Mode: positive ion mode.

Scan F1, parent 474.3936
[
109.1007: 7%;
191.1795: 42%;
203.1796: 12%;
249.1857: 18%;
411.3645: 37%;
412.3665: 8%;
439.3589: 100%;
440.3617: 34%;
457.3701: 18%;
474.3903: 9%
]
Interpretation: Ion formula probably C30H52NO3+. This scan alone may not settle the call. Retention 10.0 min.

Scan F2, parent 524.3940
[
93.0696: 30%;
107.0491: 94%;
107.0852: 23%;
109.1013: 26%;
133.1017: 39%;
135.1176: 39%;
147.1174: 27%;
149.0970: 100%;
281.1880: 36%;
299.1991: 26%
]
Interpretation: Ion formula probably C30H54NO6+. This scan alone may not settle the call. Retention 10.0 min.

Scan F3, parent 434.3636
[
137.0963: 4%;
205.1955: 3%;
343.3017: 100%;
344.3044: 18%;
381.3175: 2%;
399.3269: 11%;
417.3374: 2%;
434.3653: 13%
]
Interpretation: Ion formula C27H48NO3+; adduct and structure open. This scan alone may not settle the call. Retention 10.1 min.

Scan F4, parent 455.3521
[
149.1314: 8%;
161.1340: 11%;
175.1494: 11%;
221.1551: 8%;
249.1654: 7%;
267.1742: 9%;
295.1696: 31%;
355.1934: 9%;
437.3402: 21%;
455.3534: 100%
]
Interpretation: Precursor loses H2O to 437.3402. Ion formula C30H47O3+; adduct and structure open. Retention 9.9 min.

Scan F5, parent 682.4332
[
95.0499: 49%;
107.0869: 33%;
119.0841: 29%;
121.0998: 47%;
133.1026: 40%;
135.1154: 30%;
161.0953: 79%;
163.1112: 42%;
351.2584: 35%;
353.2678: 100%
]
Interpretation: Fragments: 353.2678 C21H37O4+, 163.1112 C11H15O+, 161.0953 C11H13O+. Ion formula probably C40H60NO8+. Retention 10.3 min.

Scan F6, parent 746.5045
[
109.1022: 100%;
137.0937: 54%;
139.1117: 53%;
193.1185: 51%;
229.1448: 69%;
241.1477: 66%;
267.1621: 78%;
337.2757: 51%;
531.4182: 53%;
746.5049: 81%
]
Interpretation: Fragments with one fitting formula: 139.1117 C9H15O+. No confident formula. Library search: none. Retention 10.2 min.

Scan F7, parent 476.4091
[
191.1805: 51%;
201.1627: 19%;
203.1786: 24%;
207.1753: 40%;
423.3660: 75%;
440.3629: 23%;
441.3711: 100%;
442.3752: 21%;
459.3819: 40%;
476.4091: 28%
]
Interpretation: Precursor loses NH3 to 459.3819, H2O + NH3 to 441.3711. Likely formula C30H50O3 ([M+NH4]+, ion C30H54NO3+). Retention 10.2 min.

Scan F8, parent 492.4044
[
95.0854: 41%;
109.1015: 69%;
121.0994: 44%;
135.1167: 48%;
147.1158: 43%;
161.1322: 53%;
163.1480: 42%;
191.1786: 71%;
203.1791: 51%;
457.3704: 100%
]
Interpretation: Likely formula C30H50O4 ([M+NH4]+, ion C30H54NO4+). This scan alone may not settle the call. Retention 10.1 min.

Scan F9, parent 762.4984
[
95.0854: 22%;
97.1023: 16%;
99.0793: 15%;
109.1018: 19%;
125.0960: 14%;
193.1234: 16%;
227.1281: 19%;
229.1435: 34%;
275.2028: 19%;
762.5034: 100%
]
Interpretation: Fragments with one fitting formula: 125.0960 C8H13O+, 95.0854 C7H11+. No confident formula. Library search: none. Retention 10.1 min.

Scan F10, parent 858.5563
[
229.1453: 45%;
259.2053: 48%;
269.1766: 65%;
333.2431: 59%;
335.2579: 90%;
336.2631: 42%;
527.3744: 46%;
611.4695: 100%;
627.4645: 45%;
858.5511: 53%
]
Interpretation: No confident formula. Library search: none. Retention 10.1 min.

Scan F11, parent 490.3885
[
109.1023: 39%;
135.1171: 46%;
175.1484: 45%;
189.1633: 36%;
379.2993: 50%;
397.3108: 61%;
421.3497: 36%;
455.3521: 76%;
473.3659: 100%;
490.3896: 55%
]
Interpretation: Ion formula C30H52NO4+; adduct and structure open. Retention 10.0 min.

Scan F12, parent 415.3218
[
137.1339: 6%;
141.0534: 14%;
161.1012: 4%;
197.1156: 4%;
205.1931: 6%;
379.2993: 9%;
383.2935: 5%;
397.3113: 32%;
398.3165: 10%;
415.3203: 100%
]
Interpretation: Precursor loses CH4O to 383.2935, 2 H2O to 379.2993. Ion formula C27H43O3+; adduct and structure open. Retention 10.3 min.

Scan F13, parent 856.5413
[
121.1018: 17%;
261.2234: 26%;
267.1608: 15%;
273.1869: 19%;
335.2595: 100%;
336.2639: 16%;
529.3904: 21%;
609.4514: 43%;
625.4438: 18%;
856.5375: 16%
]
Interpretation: No confident formula. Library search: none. Retention 10.3 min.

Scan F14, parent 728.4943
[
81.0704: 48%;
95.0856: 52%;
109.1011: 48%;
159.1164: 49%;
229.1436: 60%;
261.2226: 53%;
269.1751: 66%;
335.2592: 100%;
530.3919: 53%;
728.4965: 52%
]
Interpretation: Ion formula probably C39H70NO11+. This scan alone may not settle the call. Retention 10.3 min.

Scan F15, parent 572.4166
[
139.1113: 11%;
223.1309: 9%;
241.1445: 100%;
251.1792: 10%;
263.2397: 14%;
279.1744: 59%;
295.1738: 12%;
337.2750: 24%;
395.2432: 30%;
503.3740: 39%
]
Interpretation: Fragments with one fitting formula: 139.1113 C9H15O+. No confident formula. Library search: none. Retention 10.2 min.

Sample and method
Species: Euphorbia segetalis
MS platform: Maxis II q-TOF
Preparation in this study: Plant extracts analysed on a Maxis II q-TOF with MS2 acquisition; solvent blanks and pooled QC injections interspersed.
Data set: Various plant parts
Keywords: Euphorbia, LC-MS
Repository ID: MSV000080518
